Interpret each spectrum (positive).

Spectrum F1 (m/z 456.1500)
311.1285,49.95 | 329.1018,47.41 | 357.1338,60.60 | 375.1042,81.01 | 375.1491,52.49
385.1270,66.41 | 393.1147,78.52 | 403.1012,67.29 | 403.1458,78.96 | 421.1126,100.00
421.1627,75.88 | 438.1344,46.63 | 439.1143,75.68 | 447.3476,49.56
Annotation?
Tentative composition C20H26NO11+. Retention 203 s.

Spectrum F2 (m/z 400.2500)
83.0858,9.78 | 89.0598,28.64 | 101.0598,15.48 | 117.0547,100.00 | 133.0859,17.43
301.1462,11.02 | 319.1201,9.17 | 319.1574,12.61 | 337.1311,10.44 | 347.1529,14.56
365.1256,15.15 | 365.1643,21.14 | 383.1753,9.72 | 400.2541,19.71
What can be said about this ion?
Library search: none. No confident formula. By mass alone: 133.0859 C6H13O3+, 117.0547 C5H9O3+, 101.0598 C5H9O2+, 89.0598 C4H9O2+, 83.0858 C6H11+. Retention 299 s.

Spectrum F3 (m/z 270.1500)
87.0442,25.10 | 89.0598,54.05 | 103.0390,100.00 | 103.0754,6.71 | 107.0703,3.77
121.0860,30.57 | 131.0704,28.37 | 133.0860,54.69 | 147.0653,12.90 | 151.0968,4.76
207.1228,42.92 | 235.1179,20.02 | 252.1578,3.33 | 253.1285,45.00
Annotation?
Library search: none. No confident formula. By mass alone: 133.0860 C6H13O3+, 121.0860 C5H13O3+, 103.0754 C5H11O2+, 89.0598 C4H9O2+, 87.0442 C4H7O2+. Retention 150 s.

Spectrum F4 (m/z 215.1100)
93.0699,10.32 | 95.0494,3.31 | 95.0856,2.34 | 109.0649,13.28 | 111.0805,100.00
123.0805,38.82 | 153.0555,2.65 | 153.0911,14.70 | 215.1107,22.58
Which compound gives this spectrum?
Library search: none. Candidate ion formulas, none certain: C11H19O2S+ 0.78. If C11H19O2S+: fragment formulas: 153.0911 C9H13O2+, 123.0805 C8H11O+, 111.0805 C7H11O+, 109.0649 C7H9O+, 93.0699 C7H9+. Retention 106 s.

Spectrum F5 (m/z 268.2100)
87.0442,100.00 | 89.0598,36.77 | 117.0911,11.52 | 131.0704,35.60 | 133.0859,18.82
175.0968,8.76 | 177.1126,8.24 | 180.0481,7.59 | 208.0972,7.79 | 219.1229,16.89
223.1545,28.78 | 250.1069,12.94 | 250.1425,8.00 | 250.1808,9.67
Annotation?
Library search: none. No confident formula. Retention 212 s.

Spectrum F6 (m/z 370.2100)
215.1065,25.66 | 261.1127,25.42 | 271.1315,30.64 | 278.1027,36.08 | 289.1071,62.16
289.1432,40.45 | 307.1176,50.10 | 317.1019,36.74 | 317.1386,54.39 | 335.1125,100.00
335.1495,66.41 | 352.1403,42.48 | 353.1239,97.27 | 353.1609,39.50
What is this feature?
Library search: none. No confident formula. Retention 234 s.

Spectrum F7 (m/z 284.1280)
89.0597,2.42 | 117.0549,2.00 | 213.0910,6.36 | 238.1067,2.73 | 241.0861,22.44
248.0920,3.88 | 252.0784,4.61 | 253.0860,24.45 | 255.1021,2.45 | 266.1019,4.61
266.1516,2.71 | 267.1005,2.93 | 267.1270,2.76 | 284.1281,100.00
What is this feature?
Tentative composition C17H18NO3+. Confidence 0.80. Retention 224 s.
Peak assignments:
  284.1281 = precursor
  255.1021 = C16H15O3+ loss of CH3N
  253.0860 = C16H13O3+ loss of CH5N
  252.0784 = C16H12O3+•
  241.0861 = C15H13O3+ loss of C2H5N
  213.0910 = C14H13O2+ loss of C3H5NO
  117.0549 = C5H9O3+

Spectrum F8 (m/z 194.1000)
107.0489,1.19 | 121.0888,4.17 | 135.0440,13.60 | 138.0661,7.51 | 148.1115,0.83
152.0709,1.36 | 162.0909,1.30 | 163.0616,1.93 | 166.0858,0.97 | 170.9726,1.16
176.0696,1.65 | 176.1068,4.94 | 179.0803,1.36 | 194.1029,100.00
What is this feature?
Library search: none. No confident formula. Retention 102 s.

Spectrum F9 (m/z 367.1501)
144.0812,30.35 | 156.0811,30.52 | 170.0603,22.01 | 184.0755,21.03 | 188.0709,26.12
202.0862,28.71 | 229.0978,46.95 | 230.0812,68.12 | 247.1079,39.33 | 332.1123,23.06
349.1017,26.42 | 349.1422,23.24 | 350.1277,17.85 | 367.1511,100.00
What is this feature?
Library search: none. Candidate ion formulas, none certain: C17H23N2O7+ 0.71. Top candidate: [M+H]+ of C17H22N2O7. If C17H23N2O7+: fragments: 332.1123 C17H18NO6+, 247.1079 C13H15N2O3+, 230.0812 C13H12NO3+, 229.0978 C13H13N2O2+, 202.0862 C12H12NO2+, 188.0709 C11H10NO2+, 184.0755 C12H10NO+, 170.0603 C11H8NO+, 156.0811 C11H10N+, 144.0812 C10H10N+. Losses from the precursor: H2O + NH3 to 332.1123. Retention 90 s.

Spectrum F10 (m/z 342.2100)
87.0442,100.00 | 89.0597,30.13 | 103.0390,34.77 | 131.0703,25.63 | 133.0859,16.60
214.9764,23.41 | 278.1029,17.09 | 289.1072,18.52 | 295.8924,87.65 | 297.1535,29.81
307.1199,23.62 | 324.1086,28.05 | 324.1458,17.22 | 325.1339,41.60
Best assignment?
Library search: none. No confident formula. By mass alone: 133.0859 C6H13O3+, 131.0703 C6H11O3+, 103.0390 C4H7O3+, 89.0597 C4H9O2+, 87.0442 C4H7O2+. Retention 180 s.

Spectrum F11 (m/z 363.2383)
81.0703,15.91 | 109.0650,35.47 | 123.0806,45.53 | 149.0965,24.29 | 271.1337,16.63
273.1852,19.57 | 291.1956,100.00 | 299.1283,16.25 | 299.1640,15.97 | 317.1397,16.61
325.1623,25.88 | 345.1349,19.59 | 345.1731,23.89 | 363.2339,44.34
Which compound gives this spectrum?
Ion C18H35O7+, likely [M+H]+ of C18H34O7; structure open. A better scan would help confirm this. Confidence 0.77. Retention 304 s.
Peak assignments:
  363.2339 = precursor
  291.1956 = C18H27O3+ loss of H8O4
  273.1852 = C18H25O2+ loss of H10O5
  149.0965 = C10H13O+
  123.0806 = C8H11O+
  109.0650 = C7H9O+
  81.0703 = C6H9+

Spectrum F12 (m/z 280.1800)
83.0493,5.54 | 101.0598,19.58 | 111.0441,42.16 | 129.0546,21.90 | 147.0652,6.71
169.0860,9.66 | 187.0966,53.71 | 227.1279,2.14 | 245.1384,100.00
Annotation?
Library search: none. No confident formula. By mass alone: 101.0598 C5H9O2+. Retention 270 s.

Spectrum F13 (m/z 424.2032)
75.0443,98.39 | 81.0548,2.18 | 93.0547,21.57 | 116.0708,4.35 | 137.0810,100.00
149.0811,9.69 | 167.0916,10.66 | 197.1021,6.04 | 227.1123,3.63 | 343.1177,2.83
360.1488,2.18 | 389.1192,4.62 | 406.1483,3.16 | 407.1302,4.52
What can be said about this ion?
Tentative composition C14H34NO13+. Confidence 0.87. Retention 245 s.
Peak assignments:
  197.1021 = C7H17O6+
  167.0916 = C6H15O5+
  149.0811 = C6H13O4+
  137.0810 = C5H13O4+
  93.0547 = C3H9O3+
  75.0443 = C3H7O2+

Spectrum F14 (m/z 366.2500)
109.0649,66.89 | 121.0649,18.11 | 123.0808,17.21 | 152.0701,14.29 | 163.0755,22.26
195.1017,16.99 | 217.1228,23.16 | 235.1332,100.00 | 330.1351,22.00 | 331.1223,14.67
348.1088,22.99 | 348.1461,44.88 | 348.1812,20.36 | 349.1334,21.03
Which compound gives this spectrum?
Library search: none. No confident formula. By mass alone: 123.0808 C8H11O+, 121.0649 C8H9O+, 109.0649 C7H9O+. Retention 219 s.

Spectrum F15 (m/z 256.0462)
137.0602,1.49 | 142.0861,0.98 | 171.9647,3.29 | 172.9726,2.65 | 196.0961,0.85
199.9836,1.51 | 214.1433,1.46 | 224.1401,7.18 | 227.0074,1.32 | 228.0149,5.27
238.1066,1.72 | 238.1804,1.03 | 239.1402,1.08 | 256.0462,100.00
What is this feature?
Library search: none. No confident formula. Losses from the precursor: C2H4 to 228.0149, C4H8 to 199.9836. Retention 208 s.

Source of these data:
Source given for the study: environmental samples
Acquired on: Q Exactive
Sample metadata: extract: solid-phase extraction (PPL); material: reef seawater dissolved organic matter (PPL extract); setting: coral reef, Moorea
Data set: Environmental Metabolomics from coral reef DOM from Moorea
